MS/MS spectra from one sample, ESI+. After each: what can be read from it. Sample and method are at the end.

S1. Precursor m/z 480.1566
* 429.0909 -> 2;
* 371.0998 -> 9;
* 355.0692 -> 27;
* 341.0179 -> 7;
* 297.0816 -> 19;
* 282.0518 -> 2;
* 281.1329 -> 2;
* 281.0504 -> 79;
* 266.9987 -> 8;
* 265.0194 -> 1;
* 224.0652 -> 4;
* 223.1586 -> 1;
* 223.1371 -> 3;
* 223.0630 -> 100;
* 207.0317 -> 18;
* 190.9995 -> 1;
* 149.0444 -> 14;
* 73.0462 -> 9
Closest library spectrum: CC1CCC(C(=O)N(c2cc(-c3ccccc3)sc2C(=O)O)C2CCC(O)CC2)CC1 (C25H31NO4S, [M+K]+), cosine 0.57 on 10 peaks; too weak to name it. No confident formula. Observed at 4.4 min.

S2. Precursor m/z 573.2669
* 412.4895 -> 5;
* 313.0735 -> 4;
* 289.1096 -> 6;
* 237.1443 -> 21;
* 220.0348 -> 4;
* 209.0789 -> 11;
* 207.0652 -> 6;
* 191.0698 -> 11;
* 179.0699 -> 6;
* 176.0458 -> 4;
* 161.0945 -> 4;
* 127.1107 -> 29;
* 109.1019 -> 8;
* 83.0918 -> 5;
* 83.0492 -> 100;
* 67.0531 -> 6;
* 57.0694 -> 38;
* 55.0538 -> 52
Likely Neohelmanthicin B, CC=C(C)C(=O)OC(c1cc(OC)c2c(c1)OCO2)C(C)OC(=O)C(C)(O)C(C)OC(=O)CCCCCCC (C29H42O10, [M+Na]+). (p = 0.76). Observed at 4.5 min.
Candidates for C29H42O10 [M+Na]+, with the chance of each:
- 76% Neohelmanthicin B, CC=C(C)C(=O)OC(c1cc(OC)c2c(c1)OCO2)C(C)OC(=O)C(C)(O)C(C)OC(=O)CCCCCCC
- 24% something else
Peak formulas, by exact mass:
- 55.0538: C4H7+
- 57.0694: C4H9+
- 67.0531: C5H7+
- 83.0492: C5H7O+ from *C(=O)C(C)=CC
- 109.1019: C8H13+
- 127.1107: C8H15O+ from *C(=O)CCCCCCC
- 179.0699: C10H11O3+
- 191.0698: C11H11O3+
- 207.0652: C11H11O4+
- 237.1443: C12H22NaO3+

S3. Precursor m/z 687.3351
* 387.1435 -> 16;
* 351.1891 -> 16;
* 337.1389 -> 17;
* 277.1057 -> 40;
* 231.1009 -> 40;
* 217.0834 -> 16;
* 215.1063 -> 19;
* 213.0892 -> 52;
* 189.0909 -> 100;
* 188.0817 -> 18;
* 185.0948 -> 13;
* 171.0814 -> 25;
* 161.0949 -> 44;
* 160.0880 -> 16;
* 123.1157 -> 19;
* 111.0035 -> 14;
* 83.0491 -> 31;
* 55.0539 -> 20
Best ion formula, uncertain: C35H52NaO12+. This scan alone may not settle the call. (p = 0.66). Observed at 4.5 min.
Peak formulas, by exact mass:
- 55.0539: C4H7+
- 83.0491: C5H7O+
- 123.1157: C9H15+
- 160.0880: C11H12O+•
- 161.0949: C11H13O+
- 185.0948: C13H13O+
- 189.0909: C12H13O2+
- 215.1063: C14H15O2+
- 217.0834: C11H14NaO3+
- 231.1009: C14H15O3+
- 337.1389: C19H22NaO4+
- 387.1435: C21H23O7+

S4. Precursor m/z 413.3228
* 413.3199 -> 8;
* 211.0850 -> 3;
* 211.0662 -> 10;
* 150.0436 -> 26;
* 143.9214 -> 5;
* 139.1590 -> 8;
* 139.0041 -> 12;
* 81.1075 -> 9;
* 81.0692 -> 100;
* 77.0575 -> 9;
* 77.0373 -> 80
Ion C22H46NaO5+, likely [M+Na]+ of C22H46O5; structure open. This scan alone may not settle the call. (p = 0.74). Observed at 4.5 min.
Candidates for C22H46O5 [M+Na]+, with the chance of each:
- 35% 2-[2-[2-(2-tetradecoxyethoxy)ethoxy]ethoxy]ethanol, CCCCCCCCCCCCCCOCCOCCOCCOCCO
- 65% something else
Peak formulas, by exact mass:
- 77.0373: C6H5+
- 81.0692: C6H9+
- 413.3199: C22H46NaO5+ precursor

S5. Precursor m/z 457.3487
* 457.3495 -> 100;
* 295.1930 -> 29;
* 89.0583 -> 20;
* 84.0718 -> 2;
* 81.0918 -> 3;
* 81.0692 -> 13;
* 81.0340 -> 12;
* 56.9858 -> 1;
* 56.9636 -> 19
Best ion formula, uncertain: C24H50NaO6+. Another ion of the same compound would help confirm this. Observed at 4.6 min.

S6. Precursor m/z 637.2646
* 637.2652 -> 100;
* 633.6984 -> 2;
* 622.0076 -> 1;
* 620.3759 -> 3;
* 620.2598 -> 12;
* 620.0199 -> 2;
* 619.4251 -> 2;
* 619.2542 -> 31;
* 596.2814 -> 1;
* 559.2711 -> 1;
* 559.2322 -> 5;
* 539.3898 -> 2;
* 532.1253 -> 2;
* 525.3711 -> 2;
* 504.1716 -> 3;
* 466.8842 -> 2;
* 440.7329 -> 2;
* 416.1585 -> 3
Best ion formula, uncertain: C36H37N4O7+. (p = 0.59). Observed at 4.8 min.
Candidates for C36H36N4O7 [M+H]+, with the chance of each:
- 21% COCCC1=Cc2nc1ccc1[nH]c(cc1CCOC)c1nc(ccc3[nH]c2cc3CCOC)-c2ccc(C(=O)O)c(C(=O)OC)c2-1
- 3% COCCC1C=C2C3=C1Cc1cc(N)ncc1CC3C1(C)Oc3c(c(O)c4c(=O)cc(CO)oc4c3Cc3ccnc(N)c32)CC1O (in silico)
- 76% something else
Peak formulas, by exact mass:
- 416.1585: C24H22N3O4+
- 559.2322: C34H31N4O4+ (C2H6O3 lost)
- 559.2711: C35H35N4O3+ (CH2O4 lost)
- 619.2542: C36H35N4O6+ (H2O lost)
- 637.2652: C36H37N4O7+ precursor

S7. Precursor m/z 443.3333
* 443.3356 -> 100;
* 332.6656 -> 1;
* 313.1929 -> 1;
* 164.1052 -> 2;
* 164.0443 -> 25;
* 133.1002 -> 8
Best ion formula, uncertain: C23H48NaO6+. This scan alone may not settle the call. (p = 0.78). Observed at 4.8 min.
Candidates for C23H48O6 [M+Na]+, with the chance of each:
- 20% 2-[2-[2-[2-(2-tridecoxyethoxy)ethoxy]ethoxy]ethoxy]ethanol, CCCCCCCCCCCCCOCCOCCOCCOCCOCCO
- 3% CC(C)CCCCCCCCCCOCCOCCOCCOCCOCCO
- 77% something else
Peak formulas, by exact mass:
- 133.1002: C10H13+
- 443.3356: C23H48NaO6+ precursor

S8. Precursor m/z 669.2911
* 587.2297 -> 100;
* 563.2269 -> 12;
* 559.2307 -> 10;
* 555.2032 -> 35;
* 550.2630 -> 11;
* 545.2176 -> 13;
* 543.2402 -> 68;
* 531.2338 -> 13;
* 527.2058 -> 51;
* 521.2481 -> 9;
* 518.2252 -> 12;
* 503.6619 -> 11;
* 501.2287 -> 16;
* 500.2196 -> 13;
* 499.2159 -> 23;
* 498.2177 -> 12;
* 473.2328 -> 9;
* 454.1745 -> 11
Ion C37H41N4O8+, likely [M+H]+ of C37H40N4O8; structure open. This scan alone may not settle the call. (p = 0.72). Observed at 4.8 min.
Peak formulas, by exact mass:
- 454.1745: C27H24N3O4+
- 498.2177: C35H30O3+•
- 499.2159: C25H31N4O7+
- 527.2058: C32H31O7+
- 545.2176: C32H33O8+
- 550.2630: C31H38N2O7+•
- 563.2269: C33H31N4O5+
- 587.2297: C35H31N4O5+ (C2H10O3 lost)

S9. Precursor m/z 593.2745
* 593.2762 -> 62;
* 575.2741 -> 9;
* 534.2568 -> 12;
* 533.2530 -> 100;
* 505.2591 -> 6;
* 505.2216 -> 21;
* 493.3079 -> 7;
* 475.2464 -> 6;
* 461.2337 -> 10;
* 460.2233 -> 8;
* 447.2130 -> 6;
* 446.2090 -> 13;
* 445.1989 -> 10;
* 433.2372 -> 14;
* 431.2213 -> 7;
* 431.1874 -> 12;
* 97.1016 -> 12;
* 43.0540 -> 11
Best ion formula, uncertain: C35H37N4O5+. (p = 0.57). Observed at 5.0 min.
Peak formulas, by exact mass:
- 43.0540: C3H7+
- 97.1016: C7H13+
- 431.2213: C29H27N4+
- 461.2337: C30H29N4O+
- 505.2216: C31H29N4O3+ (C4H8O2 lost)
- 505.2591: C32H33N4O2+ (C3H4O3 lost)
- 533.2530: C33H33N4O3+ (C2H4O2 lost)
- 593.2762: C35H37N4O5+ precursor

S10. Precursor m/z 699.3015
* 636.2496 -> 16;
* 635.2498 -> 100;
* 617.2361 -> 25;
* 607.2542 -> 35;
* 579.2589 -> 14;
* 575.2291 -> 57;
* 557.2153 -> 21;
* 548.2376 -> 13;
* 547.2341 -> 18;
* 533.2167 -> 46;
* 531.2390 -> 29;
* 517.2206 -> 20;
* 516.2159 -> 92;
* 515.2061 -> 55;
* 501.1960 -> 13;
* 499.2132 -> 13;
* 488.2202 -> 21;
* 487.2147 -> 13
Ion C38H43N4O9+, likely [M+H]+ of C38H42N4O9; structure open. Likely class: Tetrapyrroles and derivatives. (p = 0.78). Observed at 5.0 min.
Peak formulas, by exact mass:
- 501.1960: C24H29N4O8+
- 515.2061: C31H31O7+
- 516.2159: C34H30NO4+
- 548.2376: C30H34N3O7+
- 557.2153: C33H33O8+
- 607.2542: C35H35N4O6+ (C3H8O3 lost)
- 617.2361: C36H33N4O6+ (C2H10O3 lost)
- 635.2498: C36H35N4O7+ (C2H8O2 lost)
- 636.2496: C37H36N2O8+•

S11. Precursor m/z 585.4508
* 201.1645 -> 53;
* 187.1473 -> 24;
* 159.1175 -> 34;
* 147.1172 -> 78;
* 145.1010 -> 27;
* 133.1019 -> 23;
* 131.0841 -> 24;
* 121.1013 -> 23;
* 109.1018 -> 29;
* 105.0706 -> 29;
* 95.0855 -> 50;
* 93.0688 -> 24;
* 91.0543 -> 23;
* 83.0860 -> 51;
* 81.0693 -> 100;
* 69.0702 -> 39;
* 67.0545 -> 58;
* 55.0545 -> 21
Best ion formula, uncertain: C37H61O5+. Observed at 5.0 min.
Peak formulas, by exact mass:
- 55.0545: C4H7+
- 67.0545: C5H7+
- 69.0702: C5H9+
- 81.0693: C6H9+
- 83.0860: C6H11+
- 91.0543: C7H7+
- 93.0688: C7H9+
- 95.0855: C7H11+
- 105.0706: C8H9+
- 109.1018: C8H13+
- 121.1013: C9H13+
- 131.0841: C10H11+
- 133.1019: C10H13+
- 145.1010: C11H13+
- 147.1172: C11H15+
- 159.1175: C12H15+
- 187.1473: C14H19+
- 201.1645: C15H21+

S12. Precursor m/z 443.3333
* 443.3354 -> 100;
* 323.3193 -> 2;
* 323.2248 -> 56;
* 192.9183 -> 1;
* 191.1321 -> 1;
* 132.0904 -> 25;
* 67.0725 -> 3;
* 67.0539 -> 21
Best ion formula, uncertain: C23H48NaO6+. This scan alone may not settle the call. Observed at 5.2 min.

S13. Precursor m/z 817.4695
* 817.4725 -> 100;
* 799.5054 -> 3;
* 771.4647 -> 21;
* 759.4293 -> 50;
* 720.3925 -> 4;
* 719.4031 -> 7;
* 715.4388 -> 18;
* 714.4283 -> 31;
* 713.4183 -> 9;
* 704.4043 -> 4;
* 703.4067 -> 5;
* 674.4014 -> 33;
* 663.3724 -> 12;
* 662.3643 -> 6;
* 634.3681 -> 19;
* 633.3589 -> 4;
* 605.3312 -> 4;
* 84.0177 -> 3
Best ion formula, uncertain: C43H70NaO13+. This scan alone may not settle the call. (p = 0.81). Observed at 5.3 min.
Peak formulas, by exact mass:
- 703.4067: C39H59O11+
- 713.4183: C39H62NaO10+
- 719.4031: C39H59O12+ (C4H11NaO lost)
- 771.4647: C42H68NaO11+ (CH2O2 lost)
- 817.4725: C43H70NaO13+ precursor

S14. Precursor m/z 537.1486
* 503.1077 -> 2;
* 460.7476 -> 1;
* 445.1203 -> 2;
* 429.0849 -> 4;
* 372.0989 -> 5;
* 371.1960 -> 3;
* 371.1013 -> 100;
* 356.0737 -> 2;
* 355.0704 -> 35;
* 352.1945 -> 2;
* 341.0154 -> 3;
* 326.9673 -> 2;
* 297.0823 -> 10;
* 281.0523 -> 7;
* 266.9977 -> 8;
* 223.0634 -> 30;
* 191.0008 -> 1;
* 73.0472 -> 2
Reads as siloxane background ion. (p = 0.95). Observed at 5.3 min.

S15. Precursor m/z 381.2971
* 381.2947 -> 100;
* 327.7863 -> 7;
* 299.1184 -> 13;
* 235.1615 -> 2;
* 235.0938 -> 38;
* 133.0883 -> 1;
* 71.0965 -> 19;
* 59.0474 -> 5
The ion is C21H42NaO4+. Another ion of the same compound would help confirm this. Observed at 5.3 min.

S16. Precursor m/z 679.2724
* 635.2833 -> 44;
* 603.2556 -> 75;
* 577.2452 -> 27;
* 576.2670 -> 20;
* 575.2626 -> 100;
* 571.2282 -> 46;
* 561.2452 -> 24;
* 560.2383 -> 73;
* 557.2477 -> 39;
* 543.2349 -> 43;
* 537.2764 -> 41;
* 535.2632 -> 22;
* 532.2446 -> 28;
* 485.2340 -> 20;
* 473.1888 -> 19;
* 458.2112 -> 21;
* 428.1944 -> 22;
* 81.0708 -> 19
Best ion formula, uncertain: C35H44NaO12+. (p = 0.55). Observed at 5.4 min.
Peak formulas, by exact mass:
- 81.0708: C6H9+
- 473.1888: C27H30NaO6+
- 535.2632: C30H40NaO7+
- 557.2477: C32H38NaO7+
- 577.2452: C33H37O9+
- 635.2833: C34H44NaO10+ (CO2 lost)

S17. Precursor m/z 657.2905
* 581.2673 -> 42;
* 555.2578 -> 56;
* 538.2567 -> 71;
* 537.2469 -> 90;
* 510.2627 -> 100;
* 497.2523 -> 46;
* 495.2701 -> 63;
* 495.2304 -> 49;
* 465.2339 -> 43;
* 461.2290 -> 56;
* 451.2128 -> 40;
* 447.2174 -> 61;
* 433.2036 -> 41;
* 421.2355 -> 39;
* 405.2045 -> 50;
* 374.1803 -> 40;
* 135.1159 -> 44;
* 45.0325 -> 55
Best ion formula, uncertain: C35H45O12+. (p = 0.57). Observed at 5.4 min.
Peak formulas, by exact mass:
- 45.0325: C2H5O+
- 135.1159: C10H15+
- 405.2045: C26H29O4+
- 421.2355: C27H33O4+
- 433.2036: C20H33O10+
- 447.2174: C28H31O5+
- 451.2128: C27H31O6+
- 461.2290: C29H33O5+
- 465.2339: C21H37O11+
- 495.2701: C30H39O6+
- 497.2523: C29H37O7+
- 537.2469: C31H37O8+
- 538.2567: C31H38O8+•
- 555.2578: C31H39O9+

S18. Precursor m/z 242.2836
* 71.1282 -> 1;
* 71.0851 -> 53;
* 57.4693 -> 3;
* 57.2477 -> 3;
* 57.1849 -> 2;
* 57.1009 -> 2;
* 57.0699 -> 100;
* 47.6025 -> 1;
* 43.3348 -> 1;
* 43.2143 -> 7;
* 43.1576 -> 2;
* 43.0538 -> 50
The ion is C16H36N+. Likely class: Organonitrogen compounds. (p = 1.00). Observed at 5.6 min.
Peak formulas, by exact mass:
- 43.0538: C3H7+
- 57.0699: C4H9+
- 71.0851: C5H11+

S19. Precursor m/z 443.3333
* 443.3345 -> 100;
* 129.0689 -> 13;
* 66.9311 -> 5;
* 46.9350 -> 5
Best ion formula, uncertain: C23H48NaO6+. This scan alone may not settle the call. (p = 0.85). Observed at 5.6 min.
Candidates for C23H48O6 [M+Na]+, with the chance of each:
- 22% 2-[2-[2-[2-(2-tridecoxyethoxy)ethoxy]ethoxy]ethoxy]ethanol, CCCCCCCCCCCCCOCCOCCOCCOCCOCCO
- 5% CC(C)CCCCCCCCCCOCCOCCOCCOCCOCCO
- 3% CC(C)CC(C)CCCC(C)CCOCCOCCOCCOCCOCCO
- 70% something else
Peak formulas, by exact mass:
- 129.0689: C10H9+
- 443.3345: C23H48NaO6+ precursor

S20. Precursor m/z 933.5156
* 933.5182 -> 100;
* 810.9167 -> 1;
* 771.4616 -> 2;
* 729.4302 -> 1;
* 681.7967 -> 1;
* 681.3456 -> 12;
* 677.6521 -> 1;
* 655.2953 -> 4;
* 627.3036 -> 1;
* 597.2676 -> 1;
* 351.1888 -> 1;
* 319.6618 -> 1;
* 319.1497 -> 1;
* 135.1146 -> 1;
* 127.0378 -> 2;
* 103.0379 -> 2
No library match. No confident formula. Mass differences fit C6H10O5 to 771.4616. Small ions: 103.0379 C4H7O3+. Observed at 5.7 min.

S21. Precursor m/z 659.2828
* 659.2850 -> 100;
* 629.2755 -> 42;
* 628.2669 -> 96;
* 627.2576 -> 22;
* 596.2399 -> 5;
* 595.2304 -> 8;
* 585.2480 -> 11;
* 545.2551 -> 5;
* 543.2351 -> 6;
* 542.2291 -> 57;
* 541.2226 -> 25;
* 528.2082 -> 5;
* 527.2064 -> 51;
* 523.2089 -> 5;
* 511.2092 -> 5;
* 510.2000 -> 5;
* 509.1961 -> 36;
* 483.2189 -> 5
Ion C37H40N4NaO6+, likely [M+Na]+ of C37H40N4O6; structure open. Likely class: Tetrapyrroles and derivatives. (p = 0.71). Observed at 5.9 min.
Candidates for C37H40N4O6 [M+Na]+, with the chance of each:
- 19% C=CC1=C(C)C2=CC3=NC(=C(CC(=O)OC)C4=NC(=CC5=NC(=CC1=N2)C(C)=C5CC)C(C)=C4C(=O)OC)C(CCC(=O)OC)C3C
- 19% C=Cc1c2[nH]c(c1C)C=C1NC(=C3c4[nH]c(c(C)c4C(=O)C3C(=O)OC)C=c3[nH]c(c(C=O)c3CC)=C2)C(CCC(=O)OCC)C1C
- 62% something else
Peak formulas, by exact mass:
- 627.2576: C36H36N4NaO5+ (CH4O lost)
- 628.2669: C36H37N4NaO5+•
- 629.2755: C36H38N4NaO5+ (CH2O lost)
- 659.2850: C37H40N4NaO6+ precursor

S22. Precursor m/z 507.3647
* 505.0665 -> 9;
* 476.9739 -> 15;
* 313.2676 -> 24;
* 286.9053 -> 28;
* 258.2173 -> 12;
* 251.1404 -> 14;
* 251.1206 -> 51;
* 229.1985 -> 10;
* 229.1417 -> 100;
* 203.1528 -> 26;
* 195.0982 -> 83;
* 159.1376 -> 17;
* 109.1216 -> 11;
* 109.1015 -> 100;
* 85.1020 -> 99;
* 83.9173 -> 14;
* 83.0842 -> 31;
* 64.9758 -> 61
Best ion formula, uncertain: C28H52NaO6+. Observed at 5.9 min.
Peak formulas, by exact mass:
- 83.0842: C6H11+
- 85.1020: C6H13+
- 109.1015: C8H13+
- 159.1376: C9H19O2+
- 195.0982: C9H16NaO3+

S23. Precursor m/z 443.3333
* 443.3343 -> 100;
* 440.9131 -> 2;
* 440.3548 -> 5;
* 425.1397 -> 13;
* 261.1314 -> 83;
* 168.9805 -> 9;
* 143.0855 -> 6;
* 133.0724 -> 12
Best ion formula, uncertain: C23H48NaO6+. (p = 0.51). Observed at 5.9 min.
Candidates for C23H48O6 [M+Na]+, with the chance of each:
- 16% 2-[2-[2-[2-(2-tridecoxyethoxy)ethoxy]ethoxy]ethoxy]ethanol, CCCCCCCCCCCCCOCCOCCOCCOCCOCCO
- 84% something else
Peak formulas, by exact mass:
- 143.0855: C11H11+
- 261.1314: C10H22NaO6+
- 443.3343: C23H48NaO6+ precursor

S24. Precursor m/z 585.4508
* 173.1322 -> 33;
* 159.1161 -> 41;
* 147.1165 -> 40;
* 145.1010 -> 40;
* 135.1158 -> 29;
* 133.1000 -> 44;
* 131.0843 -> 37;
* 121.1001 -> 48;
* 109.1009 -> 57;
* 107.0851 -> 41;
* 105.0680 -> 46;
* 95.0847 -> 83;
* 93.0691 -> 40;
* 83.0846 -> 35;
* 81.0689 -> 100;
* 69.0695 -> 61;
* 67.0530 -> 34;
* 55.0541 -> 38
The ion is C37H61O5+. Likely class: Glycerolipids. This scan alone may not settle the call. (p = 0.97). Observed at 6.0 min.
Peak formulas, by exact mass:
- 55.0541: C4H7+
- 67.0530: C5H7+
- 69.0695: C5H9+
- 81.0689: C6H9+
- 83.0846: C6H11+
- 93.0691: C7H9+
- 95.0847: C7H11+
- 107.0851: C8H11+
- 109.1009: C8H13+
- 121.1001: C9H13+
- 131.0843: C10H11+
- 133.1000: C10H13+
- 135.1158: C10H15+
- 145.1010: C11H13+
- 147.1165: C11H15+
- 159.1161: C12H15+
- 173.1322: C13H17+

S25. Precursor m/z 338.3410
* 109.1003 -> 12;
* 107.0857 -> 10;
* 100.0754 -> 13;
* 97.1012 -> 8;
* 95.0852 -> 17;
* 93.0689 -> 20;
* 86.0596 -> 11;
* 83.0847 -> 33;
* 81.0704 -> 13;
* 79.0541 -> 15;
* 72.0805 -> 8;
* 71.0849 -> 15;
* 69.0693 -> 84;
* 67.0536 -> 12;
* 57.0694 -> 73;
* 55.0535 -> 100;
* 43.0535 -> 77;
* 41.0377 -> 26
A weak lead: FA 22:1 amide, C22H43NO, [M+H]+. (p = 0.50). Observed at 6.0 min.
Peak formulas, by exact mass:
- 41.0377: C3H5+
- 43.0535: C3H7+
- 55.0535: C4H7+
- 57.0694: C4H9+
- 67.0536: C5H7+
- 69.0693: C5H9+
- 71.0849: C5H11+
- 72.0805: C4H10N+
- 79.0541: C6H7+
- 81.0704: C6H9+
- 83.0847: C6H11+
- 86.0596: C4H8NO+
- 93.0689: C7H9+
- 95.0852: C7H11+
- 97.1012: C7H13+
- 100.0754: C5H10NO+
- 107.0857: C8H11+
- 109.1003: C8H13+

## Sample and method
Organism: Thapsia garganica
Preparation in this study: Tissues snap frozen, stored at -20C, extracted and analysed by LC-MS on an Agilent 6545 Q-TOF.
Study: Thapsia Chemical Defense
Repository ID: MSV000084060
